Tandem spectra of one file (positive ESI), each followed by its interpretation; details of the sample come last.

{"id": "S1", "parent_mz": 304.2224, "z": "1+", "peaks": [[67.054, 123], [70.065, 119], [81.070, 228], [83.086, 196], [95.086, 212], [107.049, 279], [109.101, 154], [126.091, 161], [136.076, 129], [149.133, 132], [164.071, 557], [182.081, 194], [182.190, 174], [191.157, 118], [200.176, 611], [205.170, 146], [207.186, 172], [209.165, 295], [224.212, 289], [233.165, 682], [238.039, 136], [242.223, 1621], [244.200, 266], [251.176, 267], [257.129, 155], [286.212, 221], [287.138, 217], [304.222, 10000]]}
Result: Losses from the precursor: H2O to 286.212, C2H4O2 to 244.200. Tentative formulas, best first: C14H30N3O4+ (84% of fragment height). If right, neutral C14H29N3O4, [M+H]+. If C14H30N3O4+: main product ions: 286.212 C14H28N3O3+, 251.176 C14H23N2O2+, 242.223 C13H28N3O+, 233.165 C14H21N2O+, 224.212 C13H26N3+, 209.165 C12H21N2O+, 207.186 C13H23N2+, 205.170 C13H21N2+, 200.176 C10H22N3O+, 182.190 C12H24N+, 164.071 C9H10NO2+, 149.133 C11H17+, 136.076 C8H10NO+, 126.091 C7H12NO+, 109.101 C8H13+, 107.049 C7H7O+, 95.086 C7H11+, 83.086 C6H11+, 81.070 C6H9+, 70.065 C4H8N+, 67.054 C5H7+. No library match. tR 168 s.

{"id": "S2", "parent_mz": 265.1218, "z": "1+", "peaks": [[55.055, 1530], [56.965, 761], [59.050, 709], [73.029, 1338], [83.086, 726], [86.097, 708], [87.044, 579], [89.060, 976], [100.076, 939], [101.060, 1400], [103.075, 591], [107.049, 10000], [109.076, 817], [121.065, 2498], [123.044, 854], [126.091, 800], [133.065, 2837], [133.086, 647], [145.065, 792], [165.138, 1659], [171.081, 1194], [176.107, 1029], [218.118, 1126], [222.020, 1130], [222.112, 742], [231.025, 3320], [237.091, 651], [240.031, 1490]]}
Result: Ion formula probably C18H17O2+. Confidence 0.59. tR 189 s.
Assigned peaks: 55.055 = C4H7+ | 59.050 = C3H7O+ | 73.029 = C3H5O2+ (C15H12 lost) | 83.086 = C6H11+ (C12H6O2 lost) | 87.044 = C4H7O2+ (C14H10 lost) | 101.060 = C5H9O2+ (C13H8 lost) | 107.049 = C7H7O+ (C11H10O lost) | 121.065 = C8H9O+ (C10H8O lost) | 123.044 = C7H7O2+ (C11H10 lost) | 133.065 = C9H9O+ (C9H8O lost) | 145.065 = C10H9O+ (C8H8O lost) | 171.081 = C12H11O+ (C6H6O lost) | 237.091 = C16H13O2+ (C2H4 lost)

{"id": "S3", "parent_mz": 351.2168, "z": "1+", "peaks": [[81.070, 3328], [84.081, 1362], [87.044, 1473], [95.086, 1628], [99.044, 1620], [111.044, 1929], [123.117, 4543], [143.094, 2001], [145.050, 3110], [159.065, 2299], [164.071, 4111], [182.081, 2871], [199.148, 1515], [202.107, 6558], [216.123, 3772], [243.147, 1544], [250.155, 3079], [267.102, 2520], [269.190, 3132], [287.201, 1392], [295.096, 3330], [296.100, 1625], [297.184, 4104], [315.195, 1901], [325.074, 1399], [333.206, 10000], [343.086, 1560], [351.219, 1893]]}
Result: Losses from the precursor: H2O to 333.206, 2 H2O to 315.195, 3 H2O to 297.184, CH2O2 + H2O to 287.201. Small ions: 123.117 C9H15+, 111.044 C6H7O2+, 95.086 C7H11+, 87.044 C4H7O2+, 84.081 C5H10N+, 81.070 C6H9+. Formula: undetermined. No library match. tR 203 s.

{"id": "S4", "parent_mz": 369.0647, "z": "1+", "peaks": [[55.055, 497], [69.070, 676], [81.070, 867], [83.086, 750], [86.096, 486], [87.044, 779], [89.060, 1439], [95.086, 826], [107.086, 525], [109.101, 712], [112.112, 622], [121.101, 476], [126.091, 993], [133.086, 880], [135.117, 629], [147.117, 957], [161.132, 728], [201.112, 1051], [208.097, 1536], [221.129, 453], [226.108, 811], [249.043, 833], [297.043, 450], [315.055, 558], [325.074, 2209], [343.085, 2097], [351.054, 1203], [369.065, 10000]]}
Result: Losses from the precursor: H2O to 351.054, CO2 to 325.074. Small ions: 161.132 C12H17+, 147.117 C11H15+, 135.117 C10H15+, 112.112 C7H14N+, 109.101 C8H13+, 107.086 C8H11+, 95.086 C7H11+, 89.060 C4H9O2+, 87.044 C4H7O2+, 86.096 C5H12N+, 83.086 C6H11+, 81.070 C6H9+, 69.070 C5H9+, 55.055 C4H7+. Commonly read as 89.060 (polyethylene glycol unit), 86.096 (leucine or isoleucine immonium), though other structures fit. Formula: undetermined. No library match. tR 205 s.

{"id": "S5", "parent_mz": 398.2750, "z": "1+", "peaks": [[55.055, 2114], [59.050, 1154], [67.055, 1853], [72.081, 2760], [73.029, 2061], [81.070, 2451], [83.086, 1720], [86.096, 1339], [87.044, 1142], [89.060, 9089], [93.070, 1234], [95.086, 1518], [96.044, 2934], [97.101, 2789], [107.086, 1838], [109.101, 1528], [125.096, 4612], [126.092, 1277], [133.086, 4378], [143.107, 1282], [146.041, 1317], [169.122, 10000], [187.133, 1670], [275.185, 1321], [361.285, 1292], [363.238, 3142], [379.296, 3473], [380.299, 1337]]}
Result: Ion formula probably C18H40NO8+. A better scan would help confirm this. Confidence 0.76. tR 223 s.
Assigned peaks: 55.055 = C4H7+ | 59.050 = C3H7O+ | 67.055 = C5H7+ | 73.029 = C3H5O2+ | 81.070 = C6H9+ | 83.086 = C6H11+ | 87.044 = C4H7O2+ | 89.060 = C4H9O2+ | 93.070 = C7H9+ | 95.086 = C7H11+ | 97.101 = C7H13+ | 107.086 = C8H11+ | 109.101 = C8H13+ | 125.096 = C8H13O+ | 143.107 = C8H15O2+ | 169.122 = C10H17O2+ | 187.133 = C10H19O3+ | 363.238 = C18H35O7+ (H2O + NH3 lost)

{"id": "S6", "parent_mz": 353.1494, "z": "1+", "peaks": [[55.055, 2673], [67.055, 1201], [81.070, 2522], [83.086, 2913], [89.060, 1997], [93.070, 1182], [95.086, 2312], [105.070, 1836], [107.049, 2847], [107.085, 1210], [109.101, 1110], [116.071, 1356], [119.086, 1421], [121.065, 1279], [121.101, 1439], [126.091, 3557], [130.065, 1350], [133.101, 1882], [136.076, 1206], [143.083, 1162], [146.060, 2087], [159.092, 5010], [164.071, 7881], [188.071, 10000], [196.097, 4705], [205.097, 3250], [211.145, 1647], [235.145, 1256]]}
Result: Ion formula probably C20H21N2O4+. Confidence 0.80. tR 227 s.
Assigned peaks: 55.055 = C4H7+ | 67.055 = C5H7+ | 81.070 = C6H9+ | 83.086 = C6H11+ | 93.070 = C7H9+ | 95.086 = C7H11+ | 105.070 = C8H9+ | 107.049 = C7H7O+ | 107.085 = C8H11+ | 109.101 = C8H13+ | 116.071 = C5H10NO2+ | 119.086 = C9H11+ | 121.065 = C8H9O+ | 126.091 = C7H12NO+ | 130.065 = C9H8N+ | 136.076 = C8H10NO+ | 146.060 = C9H8NO+ | 159.092 = C10H11N2+ (C10H10O4 lost) | 164.071 = C9H10NO2+ (C11H11NO2 lost) | 188.071 = C11H10NO2+ (C9H11NO2 lost) | 196.097 = C10H14NO3+ (C10H7NO lost) | 205.097 = C11H13N2O2+ (C9H8O2 lost)

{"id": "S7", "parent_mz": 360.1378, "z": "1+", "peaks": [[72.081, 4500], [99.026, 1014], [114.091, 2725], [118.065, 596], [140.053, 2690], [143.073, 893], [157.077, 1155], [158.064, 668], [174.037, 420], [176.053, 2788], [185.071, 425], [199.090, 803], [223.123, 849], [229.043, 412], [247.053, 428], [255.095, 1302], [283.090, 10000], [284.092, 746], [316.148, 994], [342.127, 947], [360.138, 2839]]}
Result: Ion C18H22N3O3S+, likely [M+H]+ of C18H21N3O3S; structure open. Confidence 0.85. tR 228 s.
Assigned peaks: 72.081 = C4H10N+ | 99.026 = C5H7S+ | 114.091 = C6H12NO+ | 118.065 = C8H8N+ | 140.053 = C7H10NS+ | 157.077 = C10H9N2+ | 158.064 = C7H12NOS+ | 174.037 = C10H8NS+ (C8H14N2O3 lost) | 176.053 = C10H10NS+ (C8H12N2O3 lost) | 185.071 = C11H9N2O+ (C7H13NO2S lost) | 199.090 = C9H15N2OS+ (C9H7NO2 lost) | 223.123 = C15H15N2+ (C3H7NO3S lost) | 229.043 = C12H9N2OS+ (C6H13NO2 lost) | 247.053 = C12H11N2O2S+ (C6H11NO lost) | 255.095 = C15H15N2S+ (C3H7NO3 lost) | 283.090 = C16H15N2OS+ (C2H7NO2 lost) | 316.148 = C17H22N3OS+ (CO2 lost) | 342.127 = C18H20N3O2S+ (H2O lost) | 360.138 = precursor

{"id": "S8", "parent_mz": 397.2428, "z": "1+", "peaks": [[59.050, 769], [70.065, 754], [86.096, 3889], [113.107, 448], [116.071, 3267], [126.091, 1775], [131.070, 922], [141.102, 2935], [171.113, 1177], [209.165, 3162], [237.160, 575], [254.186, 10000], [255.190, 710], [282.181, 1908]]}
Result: Small ions: 126.091 C7H12NO+, 116.071 C5H10NO2+, 86.096 C5H12N+, 70.065 C4H8N+, 59.050 C3H7O+. Commonly read as 86.096 (leucine or isoleucine immonium), though other structures fit. Formula: undetermined. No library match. tR 229 s.

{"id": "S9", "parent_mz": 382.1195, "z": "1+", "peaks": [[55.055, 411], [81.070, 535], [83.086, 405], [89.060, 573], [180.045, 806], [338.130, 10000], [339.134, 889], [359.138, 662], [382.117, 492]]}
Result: Losses from the precursor: CO2 to 338.130. Small ions: 89.060 C4H9O2+, 81.070 C6H9+. Formula: undetermined. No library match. tR 237 s.

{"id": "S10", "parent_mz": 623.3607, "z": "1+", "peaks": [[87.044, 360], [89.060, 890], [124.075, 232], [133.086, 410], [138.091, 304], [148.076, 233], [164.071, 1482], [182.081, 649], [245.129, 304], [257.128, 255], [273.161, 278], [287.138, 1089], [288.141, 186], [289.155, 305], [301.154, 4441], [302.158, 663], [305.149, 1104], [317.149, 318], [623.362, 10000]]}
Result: Ion formula C28H56NaO13+; adduct and structure open. Another ion of the same compound would help confirm this. tR 241 s.

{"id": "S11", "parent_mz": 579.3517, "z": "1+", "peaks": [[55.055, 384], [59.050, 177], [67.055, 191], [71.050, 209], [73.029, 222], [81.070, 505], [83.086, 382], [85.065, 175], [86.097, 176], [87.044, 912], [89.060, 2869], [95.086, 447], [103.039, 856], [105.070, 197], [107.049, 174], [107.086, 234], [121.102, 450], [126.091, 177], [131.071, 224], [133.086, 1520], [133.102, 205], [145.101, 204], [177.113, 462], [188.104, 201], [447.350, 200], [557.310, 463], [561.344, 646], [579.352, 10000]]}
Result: Ion formula probably C32H51O9+. Confidence 0.59. tR 242 s.
Assigned peaks: 55.055 = C4H7+ | 59.050 = C3H7O+ | 67.055 = C5H7+ | 71.050 = C4H7O+ | 73.029 = C3H5O2+ | 81.070 = C6H9+ | 83.086 = C6H11+ | 85.065 = C5H9O+ | 87.044 = C4H7O2+ | 95.086 = C7H11+ | 103.039 = C4H7O3+ | 105.070 = C8H9+ | 107.049 = C7H7O+ | 107.086 = C8H11+ | 131.071 = C6H11O3+ | 145.101 = C11H13+ | 561.344 = C32H49O8+ (H2O lost) | 579.352 = precursor

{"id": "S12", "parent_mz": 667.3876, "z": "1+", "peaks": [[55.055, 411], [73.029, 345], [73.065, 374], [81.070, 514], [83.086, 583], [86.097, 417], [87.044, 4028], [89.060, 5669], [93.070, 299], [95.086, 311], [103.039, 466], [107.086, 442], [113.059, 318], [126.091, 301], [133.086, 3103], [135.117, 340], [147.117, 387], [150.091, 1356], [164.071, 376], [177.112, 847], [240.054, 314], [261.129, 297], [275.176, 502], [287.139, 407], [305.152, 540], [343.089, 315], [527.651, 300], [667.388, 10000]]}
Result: Small ions: 147.117 C11H15+, 135.117 C10H15+, 107.086 C8H11+, 103.039 C4H7O3+, 95.086 C7H11+, 93.070 C7H9+, 89.060 C4H9O2+, 87.044 C4H7O2+, 86.097 C5H12N+, 83.086 C6H11+, 81.070 C6H9+, 73.065 C4H9O+, 73.029 C3H5O2+, 55.055 C4H7+. Commonly read as 89.060 (polyethylene glycol unit), though other structures fit. Formula: undetermined. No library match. tR 245 s.

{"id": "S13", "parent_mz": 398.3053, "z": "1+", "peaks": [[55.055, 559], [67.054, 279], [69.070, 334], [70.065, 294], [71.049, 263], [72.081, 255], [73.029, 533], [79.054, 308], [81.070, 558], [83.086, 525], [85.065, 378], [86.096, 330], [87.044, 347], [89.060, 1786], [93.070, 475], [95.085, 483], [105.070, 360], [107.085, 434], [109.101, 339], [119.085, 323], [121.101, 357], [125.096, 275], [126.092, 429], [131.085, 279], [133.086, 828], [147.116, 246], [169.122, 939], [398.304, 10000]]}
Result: Ion formula probably C26H40NO2+. Confidence 0.59. tR 250 s.
Assigned peaks: 55.055 = C4H7+ | 67.054 = C5H7+ | 69.070 = C5H9+ | 70.065 = C4H8N+ | 71.049 = C4H7O+ | 72.081 = C4H10N+ | 73.029 = C3H5O2+ | 79.054 = C6H7+ | 81.070 = C6H9+ | 83.086 = C6H11+ | 85.065 = C5H9O+ | 86.096 = C5H12N+ | 87.044 = C4H7O2+ | 93.070 = C7H9+ | 95.085 = C7H11+ | 105.070 = C8H9+ | 107.085 = C8H11+ | 109.101 = C8H13+ | 119.085 = C9H11+ | 125.096 = C8H13O+ | 126.092 = C7H12NO+ | 131.085 = C10H11+ | 147.116 = C11H15+ | 169.122 = C10H17O2+ | 398.304 = precursor

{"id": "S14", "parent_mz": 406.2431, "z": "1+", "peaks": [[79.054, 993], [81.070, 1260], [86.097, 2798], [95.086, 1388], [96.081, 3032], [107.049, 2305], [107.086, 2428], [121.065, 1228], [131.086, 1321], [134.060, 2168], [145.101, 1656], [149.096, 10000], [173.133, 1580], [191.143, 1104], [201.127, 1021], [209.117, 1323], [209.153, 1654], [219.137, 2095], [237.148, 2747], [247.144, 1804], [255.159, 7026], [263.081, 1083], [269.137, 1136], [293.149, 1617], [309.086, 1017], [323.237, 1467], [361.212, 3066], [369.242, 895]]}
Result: Ion formula probably C19H36NO8+. Another ion of the same compound would help confirm this. Confidence 0.89. tR 253 s.
Assigned peaks: 79.054 = C6H7+ | 81.070 = C6H9+ | 95.086 = C7H11+ | 107.049 = C7H7O+ | 107.086 = C8H11+ | 121.065 = C8H9O+ | 131.086 = C10H11+ | 145.101 = C11H13+ | 149.096 = C10H13O+ | 173.133 = C13H17+ | 191.143 = C13H19O+ | 201.127 = C14H17O+ | 209.117 = C12H17O3+ (C7H19NO5 lost) | 209.153 = C13H21O2+ (C6H15NO6 lost) | 219.137 = C14H19O2+ (C5H17NO6 lost) | 255.159 = C14H23O4+ (C5H13NO4 lost)

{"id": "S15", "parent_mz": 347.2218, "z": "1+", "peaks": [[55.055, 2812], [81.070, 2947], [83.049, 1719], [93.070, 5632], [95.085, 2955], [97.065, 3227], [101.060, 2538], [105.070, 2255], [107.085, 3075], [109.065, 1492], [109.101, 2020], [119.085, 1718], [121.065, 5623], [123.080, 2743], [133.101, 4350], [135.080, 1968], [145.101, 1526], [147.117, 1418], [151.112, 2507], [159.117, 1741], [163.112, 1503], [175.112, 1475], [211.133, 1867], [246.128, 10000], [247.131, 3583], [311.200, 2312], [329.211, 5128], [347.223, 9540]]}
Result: Ion C21H31O4+, likely [M+H]+ of C21H30O4; structure open. Class: Steroids and steroid derivatives. Confidence 0.92. tR 259 s.
Assigned peaks: 55.055 = C4H7+ | 81.070 = C6H9+ | 83.049 = C5H7O+ | 93.070 = C7H9+ | 95.085 = C7H11+ | 97.065 = C6H9O+ | 101.060 = C5H9O2+ | 105.070 = C8H9+ | 107.085 = C8H11+ | 109.065 = C7H9O+ | 109.101 = C8H13+ | 119.085 = C9H11+ | 121.065 = C8H9O+ | 123.080 = C8H11O+ | 135.080 = C9H11O+ | 145.101 = C11H13+ | 147.117 = C11H15+ | 151.112 = C10H15O+ (C11H16O3 lost) | 159.117 = C12H15+ (C9H16O4 lost) | 163.112 = C11H15O+ (C10H16O3 lost) | 175.112 = C12H15O+ (C9H16O3 lost) | 211.133 = C12H19O3+ (C9H12O lost) | 311.200 = C21H27O2+ (2 H2O lost) | 329.211 = C21H29O3+ (H2O lost) | 347.223 = precursor
Chance of each structure for C21H30O4 [M+H]+: 0.44 CC12CCC(=O)CC1=CCC1C2C(O)CC2(C)C(C(=O)CO)CCC12 | 0.06 CC12CCC(=O)C=C1CCC1(C)C3CCC(C(=O)CO)C3CC(O)C21 | 0.04 2beta,21-Dihydroxypregn-4-ene-3,20-dione, CC12CC(O)C(=O)C=C1CCC1C2CCC2(C)C(C(=O)CO)CCC12 | 0.46 something else

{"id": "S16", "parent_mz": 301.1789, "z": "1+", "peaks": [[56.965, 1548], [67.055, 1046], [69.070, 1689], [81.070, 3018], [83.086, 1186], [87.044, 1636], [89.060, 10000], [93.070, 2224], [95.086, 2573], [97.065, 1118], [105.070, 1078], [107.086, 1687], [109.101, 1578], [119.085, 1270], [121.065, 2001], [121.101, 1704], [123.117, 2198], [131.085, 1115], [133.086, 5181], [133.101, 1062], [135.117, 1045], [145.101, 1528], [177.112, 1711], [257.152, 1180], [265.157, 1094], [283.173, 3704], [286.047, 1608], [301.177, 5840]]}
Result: Losses from the precursor: 2 H2O to 265.157. Small ions: 145.101 C11H13+, 135.117 C10H15+, 131.085 C10H11+, 123.117 C9H15+, 119.085 C9H11+, 109.101 C8H13+, 107.086 C8H11+, 105.070 C8H9+, 97.065 C6H9O+, 95.086 C7H11+, 93.070 C7H9+, 89.060 C4H9O2+, 87.044 C4H7O2+, 83.086 C6H11+, 81.070 C6H9+, 69.070 C5H9+, 67.055 C5H7+. Commonly read as 89.060 (polyethylene glycol unit), though other structures fit. Formula: undetermined. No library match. tR 259 s.

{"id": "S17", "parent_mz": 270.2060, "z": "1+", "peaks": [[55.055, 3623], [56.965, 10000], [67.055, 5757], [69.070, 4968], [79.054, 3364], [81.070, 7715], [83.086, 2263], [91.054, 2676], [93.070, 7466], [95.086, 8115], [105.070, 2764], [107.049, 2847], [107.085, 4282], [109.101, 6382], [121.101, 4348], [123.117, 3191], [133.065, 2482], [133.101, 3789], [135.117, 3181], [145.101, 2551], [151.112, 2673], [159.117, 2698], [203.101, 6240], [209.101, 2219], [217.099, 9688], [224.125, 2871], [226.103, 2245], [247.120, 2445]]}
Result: Ion C15H28NO3+, likely [M+NH4]+ of C15H24O3; structure open. Confidence 0.86. tR 260 s.
Assigned peaks: 55.055 = C4H7+ | 67.055 = C5H7+ | 69.070 = C5H9+ | 79.054 = C6H7+ (C9H21NO3 lost) | 81.070 = C6H9+ (C9H19NO3 lost) | 83.086 = C6H11+ (C9H17NO3 lost) | 91.054 = C7H7+ (C8H21NO3 lost) | 93.070 = C7H9+ (C8H19NO3 lost) | 95.086 = C7H11+ (C8H17NO3 lost) | 105.070 = C8H9+ (C7H19NO3 lost) | 107.049 = C7H7O+ (C8H21NO2 lost) | 107.085 = C8H11+ (C7H17NO3 lost) | 109.101 = C8H13+ (C7H15NO3 lost) | 123.117 = C9H15+ (C6H13NO3 lost) | 133.065 = C9H9O+ (C6H19NO2 lost) | 135.117 = C10H15+ (C5H13NO3 lost) | 145.101 = C11H13+ (C4H15NO3 lost) | 151.112 = C10H15O+ (C5H13NO2 lost) | 159.117 = C12H15+ (C3H13NO3 lost)

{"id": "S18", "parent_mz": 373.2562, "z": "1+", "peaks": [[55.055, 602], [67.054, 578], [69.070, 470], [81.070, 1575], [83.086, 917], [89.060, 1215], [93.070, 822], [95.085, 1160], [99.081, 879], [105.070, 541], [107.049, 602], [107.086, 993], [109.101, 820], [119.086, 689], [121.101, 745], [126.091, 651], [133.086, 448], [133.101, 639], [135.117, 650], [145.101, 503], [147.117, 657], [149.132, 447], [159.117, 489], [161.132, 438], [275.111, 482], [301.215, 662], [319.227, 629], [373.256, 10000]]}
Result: Small ions: 161.132 C12H17+, 159.117 C12H15+, 149.132 C11H17+, 147.117 C11H15+, 145.101 C11H13+, 135.117 C10H15+, 119.086 C9H11+, 109.101 C8H13+, 107.086 C8H11+, 105.070 C8H9+, 99.081 C6H11O+, 95.085 C7H11+, 93.070 C7H9+, 89.060 C4H9O2+, 83.086 C6H11+, 81.070 C6H9+, 69.070 C5H9+, 67.054 C5H7+, 55.055 C4H7+. Commonly read as 89.060 (polyethylene glycol unit), though other structures fit. Formula: undetermined. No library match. tR 260 s.

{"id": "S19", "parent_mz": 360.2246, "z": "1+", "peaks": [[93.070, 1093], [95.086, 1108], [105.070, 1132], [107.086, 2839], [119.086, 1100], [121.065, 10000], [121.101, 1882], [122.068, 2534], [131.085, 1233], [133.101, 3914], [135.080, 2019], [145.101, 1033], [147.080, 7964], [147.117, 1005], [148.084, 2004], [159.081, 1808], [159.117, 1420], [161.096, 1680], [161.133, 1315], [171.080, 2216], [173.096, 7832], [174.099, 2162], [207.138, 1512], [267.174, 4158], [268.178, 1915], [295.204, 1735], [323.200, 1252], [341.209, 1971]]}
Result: Small ions: 161.133 C12H17+, 159.117 C12H15+, 147.117 C11H15+, 145.101 C11H13+, 131.085 C10H11+, 119.086 C9H11+, 107.086 C8H11+, 105.070 C8H9+, 95.086 C7H11+, 93.070 C7H9+. Formula: undetermined. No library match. tR 261 s.

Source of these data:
Species: Homo sapiens
Mass spectrometer: Q Exactive
Study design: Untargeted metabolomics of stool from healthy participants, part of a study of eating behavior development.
Sample: method: C18 RP-UHPLC, Q Exactive, positive mode; material: stool; extract: ethanol-water (9:1); clinical group: healthy
Study: SEED Group - Eating behavior development in infants
Accession: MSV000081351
